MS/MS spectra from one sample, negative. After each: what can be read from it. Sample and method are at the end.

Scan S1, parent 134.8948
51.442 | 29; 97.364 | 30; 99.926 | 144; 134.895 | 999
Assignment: Reads as inorganic or metal-containing ion. This scan alone may not settle the call. Estimated probability 0.78. tR 15.2 min. Collision energy 77.

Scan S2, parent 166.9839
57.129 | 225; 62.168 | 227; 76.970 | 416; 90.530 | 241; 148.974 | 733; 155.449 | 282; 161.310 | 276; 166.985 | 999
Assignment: Reads as inorganic or metal-containing ion. Estimated probability 0.80. tR 15.3 min. Collision energy 77.

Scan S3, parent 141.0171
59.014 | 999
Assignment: Likely salt cluster ion: C4H6O4Na-. This scan alone may not settle the call. Estimated probability 0.95. tR 15.3 min. Collision energy 77.

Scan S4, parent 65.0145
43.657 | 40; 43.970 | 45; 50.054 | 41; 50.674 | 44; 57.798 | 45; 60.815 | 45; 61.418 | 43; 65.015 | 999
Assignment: Composition C3HN2-; not identified further. May be an in-source fragment. tR 15.2 min. Collision energy 77.

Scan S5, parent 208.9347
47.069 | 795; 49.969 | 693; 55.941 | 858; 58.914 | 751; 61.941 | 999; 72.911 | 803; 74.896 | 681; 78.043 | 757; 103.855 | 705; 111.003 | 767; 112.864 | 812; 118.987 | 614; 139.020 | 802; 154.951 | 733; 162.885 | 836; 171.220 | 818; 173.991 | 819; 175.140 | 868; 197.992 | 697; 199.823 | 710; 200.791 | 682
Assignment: Reads as inorganic or metal-containing ion. Estimated probability 0.65. tR 15.2 min. Collision energy 77.

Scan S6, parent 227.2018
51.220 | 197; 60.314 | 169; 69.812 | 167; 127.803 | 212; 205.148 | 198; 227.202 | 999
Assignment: Composition C14H27O2-; not identified further. This scan alone may not settle the call. tR 15.2 min. Collision energy 77.

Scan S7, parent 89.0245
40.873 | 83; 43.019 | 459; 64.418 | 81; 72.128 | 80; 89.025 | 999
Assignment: Composition C3H5O3-; not identified further. This scan alone may not settle the call. Estimated probability 0.98. tR 15.2 min. Collision energy 77.
Peak assignments: 43.019 C2H3O-; 89.025 precursor

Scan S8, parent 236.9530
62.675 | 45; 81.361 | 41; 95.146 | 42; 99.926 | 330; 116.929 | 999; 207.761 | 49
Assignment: Reads as inorganic or metal-containing ion. This scan alone may not settle the call. Estimated probability 0.78. tR 15.3 min. Collision energy 77.

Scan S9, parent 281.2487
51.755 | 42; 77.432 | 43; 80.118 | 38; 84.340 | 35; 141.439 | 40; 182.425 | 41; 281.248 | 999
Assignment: Composition C18H33O2-; not identified further. This scan alone may not settle the call. tR 15.2 min. Collision energy 77.

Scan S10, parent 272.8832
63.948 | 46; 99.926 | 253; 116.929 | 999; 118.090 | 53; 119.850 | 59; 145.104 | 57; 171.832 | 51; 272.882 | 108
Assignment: Reads as inorganic or metal-containing ion. Estimated probability 0.65. tR 15.2 min. Collision energy 77.

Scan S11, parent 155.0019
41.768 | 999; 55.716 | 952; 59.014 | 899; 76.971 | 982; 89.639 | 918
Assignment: Tentative composition C3H7O5S-. tR 15.2 min. Collision energy 77.

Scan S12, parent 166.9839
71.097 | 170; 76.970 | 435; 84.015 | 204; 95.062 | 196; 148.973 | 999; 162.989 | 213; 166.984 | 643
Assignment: Tentative composition C4H7O3S2-. This scan alone may not settle the call. Estimated probability 0.88. tR 15.2 min. Collision energy 77.
Ranked candidates for C4H8O3S2 [M-H]-: 2,3-bis(sulfanyl)oxolane-2,4-diol, OC1COC(O)(S)C1S 0.07; CSS(=O)(=O)C=CCO (in silico) 0.06; not listed 0.87
Peak assignments: 76.970 CHO2S-; 148.973 C4H5O2S2-; 166.984 precursor

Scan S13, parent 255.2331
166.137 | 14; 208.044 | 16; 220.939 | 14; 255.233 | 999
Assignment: Tentative composition C16H31O2-. May be an in-source fragment. tR 15.3 min. Collision energy 77.

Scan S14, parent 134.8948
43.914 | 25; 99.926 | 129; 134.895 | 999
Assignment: Reads as inorganic or metal-containing ion. This scan alone may not settle the call. Estimated probability 0.78. tR 15.3 min. Collision energy 77.

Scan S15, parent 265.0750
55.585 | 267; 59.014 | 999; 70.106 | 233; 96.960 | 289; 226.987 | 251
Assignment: C10H17O6S-; most likely C10H18O6S as [M-H]-. No structure assigned. Estimated probability 0.78. tR 15.2 min. Collision energy 77.
Peak assignments: 59.014 C2H3O2-; 96.960 HO4S-

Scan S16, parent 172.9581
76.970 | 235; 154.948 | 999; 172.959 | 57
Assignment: Tentative composition C2H5O5S2-. This scan alone may not settle the call. Estimated probability 0.86. tR 15.3 min. Collision energy 77.
Peak assignments: 76.970 CHO2S-; 154.948 C2H3O4S2-; 172.959 precursor

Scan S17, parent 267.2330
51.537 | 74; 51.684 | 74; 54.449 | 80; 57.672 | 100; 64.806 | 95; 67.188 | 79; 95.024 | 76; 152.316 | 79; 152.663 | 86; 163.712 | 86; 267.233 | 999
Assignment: Tentative composition C17H31O2-. This scan alone may not settle the call. tR 15.2 min. Collision energy 77.

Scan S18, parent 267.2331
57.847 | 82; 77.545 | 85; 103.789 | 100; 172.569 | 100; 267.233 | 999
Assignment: Tentative composition C17H31O2-. This scan alone may not settle the call. tR 15.2 min. Collision energy 77.

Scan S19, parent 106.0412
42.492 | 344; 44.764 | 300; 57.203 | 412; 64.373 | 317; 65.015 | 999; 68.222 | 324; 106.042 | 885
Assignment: Composition C5H4N3-; not identified further. This scan alone may not settle the call. tR 15.2 min. Collision energy 77.

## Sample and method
Sample origin: Escherichia coli
Acquired on: Thermo Orbitrap Exploris 240
Sample metadata: material: bacterial cell pellet; dose: 4x MIC; time: 2 h; strain: clinical isolate
Dataset: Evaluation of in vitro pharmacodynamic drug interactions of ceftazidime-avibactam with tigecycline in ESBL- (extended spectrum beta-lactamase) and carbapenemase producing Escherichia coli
